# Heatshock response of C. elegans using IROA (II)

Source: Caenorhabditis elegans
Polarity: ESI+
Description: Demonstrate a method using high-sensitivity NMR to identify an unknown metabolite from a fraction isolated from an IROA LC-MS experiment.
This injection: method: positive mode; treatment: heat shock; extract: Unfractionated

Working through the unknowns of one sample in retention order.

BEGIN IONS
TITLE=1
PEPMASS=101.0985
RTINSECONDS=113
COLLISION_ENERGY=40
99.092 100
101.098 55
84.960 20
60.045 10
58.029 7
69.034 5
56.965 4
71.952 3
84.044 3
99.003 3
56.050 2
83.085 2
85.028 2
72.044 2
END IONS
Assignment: Not annotated. The spectrum may be mixed.

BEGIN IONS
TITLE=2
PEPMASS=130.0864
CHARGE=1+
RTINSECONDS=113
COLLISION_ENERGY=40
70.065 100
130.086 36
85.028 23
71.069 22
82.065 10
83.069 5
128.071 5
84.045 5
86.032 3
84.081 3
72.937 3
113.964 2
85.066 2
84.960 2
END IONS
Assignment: Precursor loses C2H7N to 85.028, C2H4O2 to 70.065. Fragments with one fitting formula: 128.071 C6H10NO2+, 85.028 C4H5O2+, 82.065 C5H8N+, 70.065 C4H8N+.

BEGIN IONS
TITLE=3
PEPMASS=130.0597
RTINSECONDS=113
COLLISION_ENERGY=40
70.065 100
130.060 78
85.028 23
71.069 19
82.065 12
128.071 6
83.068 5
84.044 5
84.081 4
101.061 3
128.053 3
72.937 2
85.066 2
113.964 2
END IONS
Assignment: Fragments with one fitting formula: 85.028 C4H5O2+. The spectrum may be mixed.

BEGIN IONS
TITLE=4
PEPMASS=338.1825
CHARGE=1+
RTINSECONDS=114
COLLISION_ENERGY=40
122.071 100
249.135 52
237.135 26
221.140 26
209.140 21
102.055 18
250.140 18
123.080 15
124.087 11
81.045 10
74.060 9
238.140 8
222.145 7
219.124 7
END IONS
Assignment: Precursor loses C5H7NO3 to 209.140. Fragments with one fitting formula: 124.087 C6H10N3+, 122.071 C6H8N3+, 102.055 C4H8NO2+, 81.045 C4H5N2+, 74.060 C3H8NO+.

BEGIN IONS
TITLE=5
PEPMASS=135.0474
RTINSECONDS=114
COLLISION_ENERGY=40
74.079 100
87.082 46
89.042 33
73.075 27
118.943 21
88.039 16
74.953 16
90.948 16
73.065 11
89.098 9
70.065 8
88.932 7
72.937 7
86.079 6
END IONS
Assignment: Precursor loses CH2O2 to 89.042. Fragments with one fitting formula: 73.065 C4H9O+. The spectrum may be mixed.

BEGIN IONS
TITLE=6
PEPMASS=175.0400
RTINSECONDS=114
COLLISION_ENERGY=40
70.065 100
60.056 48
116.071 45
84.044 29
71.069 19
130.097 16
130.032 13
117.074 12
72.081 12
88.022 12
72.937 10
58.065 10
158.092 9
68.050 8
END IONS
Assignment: Fragments with one fitting formula: 84.044 C4H6NO+, 70.065 C4H8N+, 68.050 C4H6N+, 58.065 C3H8N+. The spectrum may be mixed.

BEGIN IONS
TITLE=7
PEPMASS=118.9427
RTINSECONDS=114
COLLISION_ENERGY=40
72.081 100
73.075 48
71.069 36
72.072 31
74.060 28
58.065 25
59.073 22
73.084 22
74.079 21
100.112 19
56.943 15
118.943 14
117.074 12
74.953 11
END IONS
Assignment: Unknown. The spectrum may be mixed.

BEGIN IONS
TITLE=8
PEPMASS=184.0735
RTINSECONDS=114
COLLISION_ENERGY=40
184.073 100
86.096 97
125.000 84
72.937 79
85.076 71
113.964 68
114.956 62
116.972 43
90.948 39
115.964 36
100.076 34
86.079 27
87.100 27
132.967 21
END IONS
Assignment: Precursor loses C3H9N to 125.000, H3PO4 to 86.096. Fragments with one fitting formula: 100.076 C5H10NO+, 86.096 C5H12N+, 85.076 C4H9N2+.

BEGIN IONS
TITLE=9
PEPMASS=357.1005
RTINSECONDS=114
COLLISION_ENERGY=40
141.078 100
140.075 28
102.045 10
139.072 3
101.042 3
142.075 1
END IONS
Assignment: No confident match or formula.

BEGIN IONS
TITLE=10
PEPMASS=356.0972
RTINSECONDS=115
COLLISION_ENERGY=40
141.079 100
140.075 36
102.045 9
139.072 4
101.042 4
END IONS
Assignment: No annotation.

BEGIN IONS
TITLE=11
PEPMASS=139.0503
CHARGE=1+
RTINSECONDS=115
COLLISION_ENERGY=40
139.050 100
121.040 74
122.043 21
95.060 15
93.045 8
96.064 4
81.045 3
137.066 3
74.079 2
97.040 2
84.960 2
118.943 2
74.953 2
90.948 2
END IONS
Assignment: Precursor loses H2O to 121.040, CO2 to 95.060, CH2O2 to 93.045. Fragments with one fitting formula: 95.060 C5H7N2+, 93.045 C5H5N2+. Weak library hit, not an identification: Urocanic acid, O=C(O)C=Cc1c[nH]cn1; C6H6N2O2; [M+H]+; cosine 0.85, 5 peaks.

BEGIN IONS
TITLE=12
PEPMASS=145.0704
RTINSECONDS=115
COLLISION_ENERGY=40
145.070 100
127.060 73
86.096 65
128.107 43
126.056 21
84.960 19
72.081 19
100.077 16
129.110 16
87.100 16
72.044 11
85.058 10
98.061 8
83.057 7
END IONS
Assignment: Precursor loses H2O to 127.060. Fragments with one fitting formula: 72.044 C3H6NO+. The spectrum may be mixed.

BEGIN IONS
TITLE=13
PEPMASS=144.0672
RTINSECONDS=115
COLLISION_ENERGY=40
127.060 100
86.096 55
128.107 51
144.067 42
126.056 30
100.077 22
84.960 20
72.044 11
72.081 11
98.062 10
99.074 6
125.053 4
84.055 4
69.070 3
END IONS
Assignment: Precursor loses H2O to 126.056, CO2 to 100.077. Fragments with one fitting formula: 72.081 C4H10N+, 72.044 C3H6NO+.

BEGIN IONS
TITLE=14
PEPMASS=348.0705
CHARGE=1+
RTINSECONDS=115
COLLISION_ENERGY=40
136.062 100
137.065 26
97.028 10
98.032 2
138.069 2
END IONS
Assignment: Fragments with one fitting formula: 136.062 C5H6N5+, 97.028 C5H5O2+.

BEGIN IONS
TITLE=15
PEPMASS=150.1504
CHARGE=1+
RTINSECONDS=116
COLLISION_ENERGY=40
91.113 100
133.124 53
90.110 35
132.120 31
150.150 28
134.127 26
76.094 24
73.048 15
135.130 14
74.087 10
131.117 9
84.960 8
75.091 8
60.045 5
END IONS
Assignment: Precursor loses NH3 to 133.124.
